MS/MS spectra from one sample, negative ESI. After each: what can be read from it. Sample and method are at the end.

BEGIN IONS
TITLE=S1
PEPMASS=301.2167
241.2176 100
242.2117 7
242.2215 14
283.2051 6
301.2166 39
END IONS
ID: Likely formula C20H30O2 ([M-H]-, ion C20H29O2-). Retention time: 8.5 min.

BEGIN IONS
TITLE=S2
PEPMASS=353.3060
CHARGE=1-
306.1999 7
335.2959 8 C22H39O2- (H2O lost)
353.3068 100 C22H41O3- precursor
END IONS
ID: Composition C22H41O3-; not identified further. Retention time: 8.5 min.

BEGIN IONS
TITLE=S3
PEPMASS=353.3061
335.2796 5
335.2954 12 C22H39O2- (H2O lost)
351.2891 5
353.3082 100 C22H41O3- precursor
END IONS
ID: A weak lead: FA 22:1;O, C22H42O3, [M-H]-. Retention time: 8.5 min.

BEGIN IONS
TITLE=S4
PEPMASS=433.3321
415.3217 55 C27H43O3- (H2O lost)
416.3240 37
433.3310 100 C27H45O4- precursor
END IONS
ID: Composition C27H45O4-; not identified further. A better scan would help confirm this. Retention time: 8.6 min.

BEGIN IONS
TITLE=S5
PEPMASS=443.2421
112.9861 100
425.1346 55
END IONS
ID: Composition C26H35O6-; not identified further. A better scan would help confirm this. Much of the strong signal is not assigned to this ion. Retention time: 8.6 min.

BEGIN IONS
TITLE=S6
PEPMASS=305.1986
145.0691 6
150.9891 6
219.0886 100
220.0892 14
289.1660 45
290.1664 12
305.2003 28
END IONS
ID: Ion formula probably C15H29O6-. A better scan would help confirm this. Retention time: 8.6 min.

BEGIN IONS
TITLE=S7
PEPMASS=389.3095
329.2229 74
329.2875 100 C20H41OS- (C2H4O2 lost)
END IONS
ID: Ion formula probably C22H45O3S-. Another ion of the same compound would help confirm this. Retention time: 8.6 min.

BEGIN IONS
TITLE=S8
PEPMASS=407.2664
389.2550 100 C20H37O7- (H2O lost)
390.2570 34
407.2640 30 C20H39O8- precursor
END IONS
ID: Ion formula probably C20H39O8-. A better scan would help confirm this. Retention time: 8.7 min.

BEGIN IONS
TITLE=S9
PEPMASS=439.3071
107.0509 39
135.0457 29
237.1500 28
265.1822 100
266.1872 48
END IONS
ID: Ion formula probably C25H43O6-. A better scan would help confirm this. Retention time: 8.7 min.

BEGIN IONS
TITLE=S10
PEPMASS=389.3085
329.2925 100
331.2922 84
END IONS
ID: Composition C25H41O3-; not identified further. A better scan would help confirm this. Much of the strong signal is not assigned to this ion. Retention time: 8.7 min.

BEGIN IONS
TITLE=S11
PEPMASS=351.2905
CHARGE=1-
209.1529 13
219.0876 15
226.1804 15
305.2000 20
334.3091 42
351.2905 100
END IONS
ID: Ion formula probably C22H39O3-. A better scan would help confirm this. Retention time: 8.7 min.

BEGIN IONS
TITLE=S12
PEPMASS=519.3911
473.3844 100 C27H53O6- (CH2O2 lost)
474.3954 64
END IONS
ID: Ion formula probably C28H55O8-. Retention time: 8.8 min.

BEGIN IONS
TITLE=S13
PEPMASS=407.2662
389.2543 100 C20H37O7- (H2O lost)
390.2549 22
391.2554 8
407.2641 18 C20H39O8- precursor
END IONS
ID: Ion formula probably C20H39O8-. A better scan would help confirm this. Retention time: 8.8 min.

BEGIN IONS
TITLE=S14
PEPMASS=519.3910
126.9059 37
473.3844 100 C27H53O6- (CH2O2 lost)
END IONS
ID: Ion formula probably C28H55O8-. Retention time: 8.8 min.

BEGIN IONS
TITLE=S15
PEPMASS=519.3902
473.3858 100 C27H53O6- (CH2O2 lost)
474.3839 47
END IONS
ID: Ion formula probably C28H55O8-. Retention time: 8.9 min.

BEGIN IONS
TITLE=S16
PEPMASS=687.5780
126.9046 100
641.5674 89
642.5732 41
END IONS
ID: Ion formula probably C40H79O8-. A better scan would help confirm this. Much of the strong signal is not assigned to this ion. Retention time: 8.9 min.

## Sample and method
Source: Asparagopsis taxiformis
Instrument: Bruker timsTOF
Sample metadata: material: gametophyte thalli; time: Fall; sampling year: 2021; chromatography: Reversed phase; Phenomenex Kinetex C18 (50 x 2.1mm,1.7um); sample source: sample
Study: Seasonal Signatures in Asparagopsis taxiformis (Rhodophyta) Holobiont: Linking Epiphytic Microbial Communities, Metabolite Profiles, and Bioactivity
